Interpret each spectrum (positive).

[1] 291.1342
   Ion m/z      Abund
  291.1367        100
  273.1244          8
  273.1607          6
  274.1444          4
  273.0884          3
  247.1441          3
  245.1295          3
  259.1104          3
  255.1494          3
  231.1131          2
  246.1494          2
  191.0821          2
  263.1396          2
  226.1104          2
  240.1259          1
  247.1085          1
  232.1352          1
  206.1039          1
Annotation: Ion formula C15H19N2O4+; adduct and structure open. tR 0.6 min.

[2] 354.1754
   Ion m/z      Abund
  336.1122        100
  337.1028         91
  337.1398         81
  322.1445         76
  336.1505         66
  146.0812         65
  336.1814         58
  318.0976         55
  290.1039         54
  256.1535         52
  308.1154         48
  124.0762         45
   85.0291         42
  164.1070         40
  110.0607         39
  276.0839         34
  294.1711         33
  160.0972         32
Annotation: Small ions: 160.0972 C7H14NO3+, 124.0762 C7H10NO+, 110.0607 C6H8NO+, 85.0291 C4H5O2+. tR 0.6 min.

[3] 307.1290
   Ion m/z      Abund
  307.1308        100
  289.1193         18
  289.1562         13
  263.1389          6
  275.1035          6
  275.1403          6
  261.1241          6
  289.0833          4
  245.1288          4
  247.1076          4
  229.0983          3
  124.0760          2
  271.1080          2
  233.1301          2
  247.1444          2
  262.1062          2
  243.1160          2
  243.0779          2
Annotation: Tentative composition C15H19N2O5+. tR 0.6 min.
Peak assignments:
  m/z 124.0760 C7H10NO+
  m/z 229.0983 C13H13N2O2+ (C2H6O3 lost)
  m/z 233.1301 C13H17N2O2+ (C2H2O3 lost)
  m/z 243.0779 C13H11N2O3+ (C2H8O2 lost)
  m/z 245.1288 C14H17N2O2+ (CH2O3 lost)
  m/z 261.1241 C14H17N2O3+ (CH2O2 lost)
  m/z 271.1080 C15H15N2O3+ (2 H2O lost)
  m/z 275.1035 C14H15N2O4+ (CH4O lost)
  m/z 289.1193 C15H17N2O4+ (H2O lost)
  m/z 307.1308 precursor

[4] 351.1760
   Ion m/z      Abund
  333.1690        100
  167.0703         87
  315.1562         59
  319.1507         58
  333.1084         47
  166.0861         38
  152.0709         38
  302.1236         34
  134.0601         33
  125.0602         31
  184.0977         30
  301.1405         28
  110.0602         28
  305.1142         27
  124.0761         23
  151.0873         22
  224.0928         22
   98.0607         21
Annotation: Tentative composition C14H27N2O8+. Another ion of the same compound would help confirm this. tR 0.9 min.
Peak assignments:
  m/z 98.0607 C5H8NO+
  m/z 110.0602 C6H8NO+
  m/z 124.0761 C7H10NO+
  m/z 125.0602 C7H9O2+
  m/z 134.0601 C8H8NO+
  m/z 151.0873 C8H11N2O+
  m/z 152.0709 C8H10NO2+
  m/z 166.0861 C9H12NO2+
  m/z 167.0703 C9H11O3+
  m/z 184.0977 C9H14NO3+
  m/z 224.0928 C11H14NO4+
  m/z 301.1405 C13H21N2O6+ (CH6O2 lost)
  m/z 315.1562 C14H23N2O6+ (2 H2O lost)
  m/z 319.1507 C13H23N2O7+ (CH4O lost)

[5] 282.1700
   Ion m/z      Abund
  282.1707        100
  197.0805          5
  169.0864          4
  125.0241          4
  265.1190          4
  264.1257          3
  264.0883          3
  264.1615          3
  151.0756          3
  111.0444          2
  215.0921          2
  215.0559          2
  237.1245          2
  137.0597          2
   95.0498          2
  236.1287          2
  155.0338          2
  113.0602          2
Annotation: Tentative composition C15H24NO4+. tR 1.0 min.
Peak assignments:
  m/z 95.0498 C6H7O+
  m/z 111.0444 C6H7O2+
  m/z 113.0602 C6H9O2+
  m/z 125.0241 C6H5O3+
  m/z 137.0597 C8H9O2+
  m/z 151.0756 C9H11O2+
  m/z 155.0338 C7H7O4+
  m/z 169.0864 C9H13O3+
  m/z 236.1287 C13H18NO3+ (C2H6O lost)
  m/z 282.1707 precursor

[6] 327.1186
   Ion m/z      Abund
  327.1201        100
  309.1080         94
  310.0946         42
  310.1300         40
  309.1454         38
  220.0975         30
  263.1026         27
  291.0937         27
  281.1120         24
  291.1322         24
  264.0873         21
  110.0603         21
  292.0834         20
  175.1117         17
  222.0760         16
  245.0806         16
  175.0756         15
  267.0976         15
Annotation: Ion formula C14H19N2O7+; adduct and structure open. tR 1.4 min.

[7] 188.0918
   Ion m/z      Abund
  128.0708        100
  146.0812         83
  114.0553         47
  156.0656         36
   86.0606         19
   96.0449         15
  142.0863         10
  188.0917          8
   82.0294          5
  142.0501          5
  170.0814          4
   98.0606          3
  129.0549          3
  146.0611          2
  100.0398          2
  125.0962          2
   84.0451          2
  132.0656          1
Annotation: Likely formula C8H13NO4 ([M+H]+, ion C8H14NO4+). tR 2.6 min.
Possible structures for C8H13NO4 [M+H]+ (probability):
  methyl (2S,4R)-1-acetyl-4-hydroxypyrrolidine-2-carboxylate, COC(=O)C1CC(O)CN1C(C)=O (0.09)
  methyl (Z)-2-acetamido-4-methoxybut-2-enoate, COCC=C(NC(C)=O)C(=O)OC (0.06)
  something else (0.85)
Peak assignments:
  m/z 82.0294 C4H4NO+
  m/z 86.0606 C4H8NO+
  m/z 96.0449 C5H6NO+ (C3H8O3 lost)
  m/z 114.0553 C5H8NO2+ (C3H6O2 lost)
  m/z 128.0708 C6H10NO2+ (C2H4O2 lost)
  m/z 142.0501 C6H8NO3+ (C2H6O lost)
  m/z 142.0863 C7H12NO2+ (CH2O2 lost)
  m/z 146.0812 C6H12NO3+ (C2H2O lost)
  m/z 156.0656 C7H10NO3+ (CH4O lost)
  m/z 188.0917 precursor

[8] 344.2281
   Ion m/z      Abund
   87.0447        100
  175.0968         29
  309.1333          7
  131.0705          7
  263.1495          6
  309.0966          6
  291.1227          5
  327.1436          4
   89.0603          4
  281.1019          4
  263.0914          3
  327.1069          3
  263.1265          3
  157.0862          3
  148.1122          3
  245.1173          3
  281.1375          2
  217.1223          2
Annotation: [M+NH4]+ of C14H30O8; best candidate, uncertain: heptaethylene glycol, OCCOCCOCCOCCOCCOCCOCCO. tR 4.0 min.
Possible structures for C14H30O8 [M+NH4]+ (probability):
  heptaethylene glycol, OCCOCCOCCOCCOCCOCCOCCO (0.69)
  something else (0.31)
Peak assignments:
  m/z 87.0447 C4H7O2+
  m/z 131.0705 C6H11O3+
  m/z 175.0968 C8H15O4+
  m/z 263.1495 C12H23O6+ (C2H11NO2 lost)

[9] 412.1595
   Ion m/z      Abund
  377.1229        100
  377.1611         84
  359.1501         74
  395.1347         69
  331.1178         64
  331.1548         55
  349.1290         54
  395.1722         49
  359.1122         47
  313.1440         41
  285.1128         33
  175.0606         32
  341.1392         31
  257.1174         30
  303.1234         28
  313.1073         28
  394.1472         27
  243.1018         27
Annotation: Likely formula C19H22O9 ([M+NH4]+, ion C19H26NO9+). tR 4.5 min.
Peak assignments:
  m/z 175.0606 C7H11O5+
  m/z 243.1018 C15H15O3+
  m/z 257.1174 C16H17O3+
  m/z 285.1128 C17H17O4+
  m/z 303.1234 C17H19O5+
  m/z 313.1073 C18H17O5+ (CH9NO4 lost)
  m/z 349.1290 C18H21O7+ (CH5NO2 lost)
  m/z 395.1347 C19H23O9+ (NH3 lost)

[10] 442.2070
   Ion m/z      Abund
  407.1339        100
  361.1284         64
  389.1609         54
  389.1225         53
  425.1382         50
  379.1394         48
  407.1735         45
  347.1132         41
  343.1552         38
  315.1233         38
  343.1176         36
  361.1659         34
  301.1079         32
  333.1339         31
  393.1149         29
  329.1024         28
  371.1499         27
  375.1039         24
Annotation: Likely formula C21H28O9 ([M+NH4]+, ion C21H32NO9+). tR 4.5 min.

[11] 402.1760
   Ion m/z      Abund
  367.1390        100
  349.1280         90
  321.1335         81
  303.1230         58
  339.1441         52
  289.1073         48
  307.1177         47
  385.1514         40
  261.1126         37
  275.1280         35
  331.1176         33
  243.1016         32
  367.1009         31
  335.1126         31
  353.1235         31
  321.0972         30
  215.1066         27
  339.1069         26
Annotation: Likely formula C18H24O9 ([M+NH4]+, ion C18H28NO9+). tR 4.5 min.

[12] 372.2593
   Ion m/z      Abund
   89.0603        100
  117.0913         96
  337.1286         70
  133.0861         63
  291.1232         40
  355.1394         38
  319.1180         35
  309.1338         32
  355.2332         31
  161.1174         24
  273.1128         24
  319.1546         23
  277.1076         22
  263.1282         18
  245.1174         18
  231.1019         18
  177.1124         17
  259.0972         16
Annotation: Likely formula C16H34O8 ([M+NH4]+, ion C16H38NO8+). Some main peaks are unassigned, so the spectrum may be mixed. tR 4.5 min.

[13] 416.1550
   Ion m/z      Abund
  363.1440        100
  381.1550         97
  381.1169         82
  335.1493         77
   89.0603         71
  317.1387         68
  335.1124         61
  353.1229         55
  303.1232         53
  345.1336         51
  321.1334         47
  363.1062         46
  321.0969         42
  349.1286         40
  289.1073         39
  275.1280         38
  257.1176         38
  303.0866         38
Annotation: Likely formula C18H22O10 ([M+NH4]+, ion C18H26NO10+). tR 4.6 min.

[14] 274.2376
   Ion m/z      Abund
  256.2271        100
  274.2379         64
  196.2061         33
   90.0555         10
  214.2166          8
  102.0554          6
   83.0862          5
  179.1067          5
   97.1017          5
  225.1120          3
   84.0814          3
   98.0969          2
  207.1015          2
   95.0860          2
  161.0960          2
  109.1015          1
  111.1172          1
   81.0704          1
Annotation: Likely formula C15H31NO3 ([M+H]+, ion C15H32NO3+). tR 6.0 min.

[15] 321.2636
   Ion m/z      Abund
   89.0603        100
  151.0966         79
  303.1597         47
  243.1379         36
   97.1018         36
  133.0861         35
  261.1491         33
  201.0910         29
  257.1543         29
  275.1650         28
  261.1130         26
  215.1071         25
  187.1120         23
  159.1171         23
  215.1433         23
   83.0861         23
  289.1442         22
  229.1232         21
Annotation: [M+H]+ of C17H36O5; a weak lead is 2-[2-[2-(2-nonoxyethoxy)ethoxy]ethoxy]ethanol, CCCCCCCCCOCCOCCOCCOCCO or something close to it. tR 8.0 min.

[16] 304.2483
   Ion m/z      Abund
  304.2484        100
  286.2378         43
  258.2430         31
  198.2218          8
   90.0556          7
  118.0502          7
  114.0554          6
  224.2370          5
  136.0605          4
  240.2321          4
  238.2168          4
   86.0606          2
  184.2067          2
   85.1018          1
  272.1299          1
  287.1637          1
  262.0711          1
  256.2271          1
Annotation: Likely formula C16H33NO4 ([M+H]+, ion C16H34NO4+). Class: Carboxylic acids and derivatives. tR 8.5 min.
Peak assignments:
  m/z 86.0606 C4H8NO+
  m/z 90.0556 C3H8NO2+
  m/z 114.0554 C5H8NO2+
  m/z 118.0502 C4H8NO3+
  m/z 136.0605 C4H10NO4+
  m/z 184.2067 C12H26N+
  m/z 198.2218 C13H28N+
  m/z 238.2168 C15H28NO+ (CH6O3 lost)
  m/z 258.2430 C15H32NO2+ (CH2O2 lost)
  m/z 304.2484 precursor

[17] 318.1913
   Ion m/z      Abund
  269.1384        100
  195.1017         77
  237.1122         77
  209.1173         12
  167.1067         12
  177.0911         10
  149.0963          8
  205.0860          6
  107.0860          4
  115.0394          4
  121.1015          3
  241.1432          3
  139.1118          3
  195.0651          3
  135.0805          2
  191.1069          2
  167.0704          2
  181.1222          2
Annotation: Likely formula C15H24O6 ([M+NH4]+, ion C15H28NO6+). tR 9.0 min.

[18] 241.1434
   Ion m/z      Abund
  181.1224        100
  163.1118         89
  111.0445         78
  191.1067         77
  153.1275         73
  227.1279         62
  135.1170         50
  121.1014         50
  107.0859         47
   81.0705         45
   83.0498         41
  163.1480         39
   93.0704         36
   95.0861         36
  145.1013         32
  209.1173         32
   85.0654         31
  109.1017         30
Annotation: Likely formula C13H20O4 ([M+H]+, ion C13H21O4+). tR 9.1 min.
Possible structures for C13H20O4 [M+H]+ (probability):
  methyl 7-(3-hydroxy-5-oxocyclopenten-1-yl)heptanoate, COC(=O)CCCCCCC1=CC(O)CC1=O (0.09)
  methyl 7-(2,5-dioxocyclopentyl)heptanoate, COC(=O)CCCCCCC1C(=O)CCC1=O (0.09)
  methyl 7-(2-methyl-5-oxo-2H-furan-4-yl)heptanoate, COC(=O)CCCCCCC1=CC(C)OC1=O (0.04)
  methyl 7-(4-hydroxy-5-oxocyclopenten-1-yl)heptanoate, COC(=O)CCCCCCC1=CCC(O)C1=O (0.04)
  something else (0.74)
Peak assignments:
  m/z 81.0705 C6H9+
  m/z 83.0498 C5H7O+
  m/z 85.0654 C5H9O+
  m/z 93.0704 C7H9+
  m/z 95.0861 C7H11+
  m/z 107.0859 C8H11+
  m/z 109.1017 C8H13+
  m/z 111.0445 C6H7O2+
  m/z 121.1014 C9H13+
  m/z 135.1170 C10H15+
  m/z 145.1013 C11H13+ (C2H8O4 lost)
  m/z 153.1275 C10H17O+ (C3H4O3 lost)
  m/z 163.1118 C11H15O+ (C2H6O3 lost)
  m/z 163.1480 C12H19+ (CH2O4 lost)
  m/z 181.1224 C11H17O2+ (C2H4O2 lost)
  m/z 191.1067 C12H15O2+ (CH6O2 lost)
  m/z 209.1173 C12H17O3+ (CH4O lost)
  m/z 227.1279 C12H19O4+ (CH2 lost)

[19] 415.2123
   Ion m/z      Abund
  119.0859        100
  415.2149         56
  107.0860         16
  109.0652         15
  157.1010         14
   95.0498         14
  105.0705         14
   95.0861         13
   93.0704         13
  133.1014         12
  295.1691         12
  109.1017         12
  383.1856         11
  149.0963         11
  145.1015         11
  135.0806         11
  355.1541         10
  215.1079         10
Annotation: Tentative composition C24H31O6+. tR 9.7 min.
Peak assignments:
  m/z 93.0704 C7H9+
  m/z 95.0498 C6H7O+
  m/z 95.0861 C7H11+
  m/z 105.0705 C8H9+
  m/z 107.0860 C8H11+
  m/z 109.0652 C7H9O+
  m/z 109.1017 C8H13+
  m/z 119.0859 C9H11+
  m/z 133.1014 C10H13+
  m/z 135.0806 C9H11O+
  m/z 145.1015 C11H13+
  m/z 149.0963 C10H13O+
  m/z 157.1010 C12H13+
  m/z 215.1079 C14H15O2+
  m/z 415.2149 precursor

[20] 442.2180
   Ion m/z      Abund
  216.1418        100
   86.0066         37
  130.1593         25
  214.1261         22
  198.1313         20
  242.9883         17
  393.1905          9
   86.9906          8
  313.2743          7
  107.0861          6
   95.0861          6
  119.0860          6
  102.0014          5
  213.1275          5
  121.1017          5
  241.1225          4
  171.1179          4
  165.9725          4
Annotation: Small ions: 130.1593 C8H20N+, 119.0860 C9H11+, 107.0861 C8H11+, 95.0861 C7H11+. tR 10.2 min.

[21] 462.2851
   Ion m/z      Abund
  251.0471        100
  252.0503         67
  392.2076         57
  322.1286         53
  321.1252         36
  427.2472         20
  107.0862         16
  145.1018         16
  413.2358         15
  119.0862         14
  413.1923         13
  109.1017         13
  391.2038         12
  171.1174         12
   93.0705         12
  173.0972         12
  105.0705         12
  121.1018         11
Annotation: Tentative composition C26H40NO6+. tR 10.2 min.

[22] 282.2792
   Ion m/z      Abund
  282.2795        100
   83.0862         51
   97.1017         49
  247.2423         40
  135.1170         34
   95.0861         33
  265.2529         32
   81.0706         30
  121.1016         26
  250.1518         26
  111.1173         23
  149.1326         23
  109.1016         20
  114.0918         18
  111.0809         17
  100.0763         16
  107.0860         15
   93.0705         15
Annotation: Tentatively the lipid FA 18:1 amide (C18H35NO, [M+H]+). tR 10.4 min.
Peak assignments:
  m/z 81.0706 C6H9+
  m/z 83.0862 C6H11+
  m/z 93.0705 C7H9+
  m/z 95.0861 C7H11+
  m/z 97.1017 C7H13+
  m/z 100.0763 C5H10NO+
  m/z 107.0860 C8H11+
  m/z 109.1016 C8H13+
  m/z 111.0809 C7H11O+
  m/z 111.1173 C8H15+
  m/z 114.0918 C6H12NO+
  m/z 121.1016 C9H13+
  m/z 135.1170 C10H15+
  m/z 149.1326 C11H17+
  m/z 247.2423 C18H31+ (H2O + NH3 lost)
  m/z 265.2529 C18H33O+ (NH3 lost)
  m/z 282.2795 precursor

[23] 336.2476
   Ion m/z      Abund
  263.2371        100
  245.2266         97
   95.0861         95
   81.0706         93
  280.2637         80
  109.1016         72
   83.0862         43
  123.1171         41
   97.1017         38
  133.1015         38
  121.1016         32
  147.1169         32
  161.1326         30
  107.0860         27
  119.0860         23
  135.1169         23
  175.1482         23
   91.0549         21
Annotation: Small ions: 161.1326 C12H17+, 135.1169 C10H15+, 133.1015 C10H13+, 123.1171 C9H15+, 121.1016 C9H13+, 119.0860 C9H11+, 109.1016 C8H13+, 107.0860 C8H11+, 97.1017 C7H13+, 95.0861 C7H11+, 91.0549 C7H7+, 83.0862 C6H11+, 81.0706 C6H9+. Commonly read as 91.0549 (benzyl or tropylium), though other structures fit. tR 10.4 min.

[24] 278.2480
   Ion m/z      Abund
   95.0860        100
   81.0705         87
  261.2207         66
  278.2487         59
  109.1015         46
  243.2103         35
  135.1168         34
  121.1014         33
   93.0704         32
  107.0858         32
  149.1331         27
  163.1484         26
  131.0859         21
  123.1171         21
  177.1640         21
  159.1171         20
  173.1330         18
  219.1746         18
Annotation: Likely the lipid FA 18:3 amide (C18H31NO, [M+H]+). tR 10.7 min.
Peak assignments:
  m/z 81.0705 C6H9+
  m/z 93.0704 C7H9+
  m/z 95.0860 C7H11+
  m/z 107.0858 C8H11+
  m/z 109.1015 C8H13+
  m/z 121.1014 C9H13+
  m/z 123.1171 C9H15+
  m/z 131.0859 C10H11+
  m/z 135.1168 C10H15+
  m/z 149.1331 C11H17+
  m/z 163.1484 C12H19+
  m/z 177.1640 C13H21+
  m/z 219.1746 C15H23O+ (C3H9N lost)
  m/z 278.2487 precursor

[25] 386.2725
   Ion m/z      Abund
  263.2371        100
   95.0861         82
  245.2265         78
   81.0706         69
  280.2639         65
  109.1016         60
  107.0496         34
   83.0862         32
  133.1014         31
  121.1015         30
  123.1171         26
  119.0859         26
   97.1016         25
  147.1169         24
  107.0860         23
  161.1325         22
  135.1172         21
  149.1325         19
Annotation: Small ions: 147.1169 C11H15+, 135.1172 C10H15+, 133.1014 C10H13+, 123.1171 C9H15+, 121.1015 C9H13+, 119.0859 C9H11+, 109.1016 C8H13+, 107.0860 C8H11+, 107.0496 C7H7O+, 97.1016 C7H13+, 95.0861 C7H11+, 83.0862 C6H11+, 81.0706 C6H9+. tR 10.7 min.

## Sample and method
Source given for the study: environmental samples
Acquired on: Q Exactive
Study design: Dissolved organic matter from seawater collected during a student cruise in the California Current Ecosystem was extracted on PPL cartridges and profiled by LC-MS.
Run details: setting: California Current Ecosystem, open ocean; extract: solid-phase extraction, PPL cartridge; material: seawater dissolved organic matter
Project: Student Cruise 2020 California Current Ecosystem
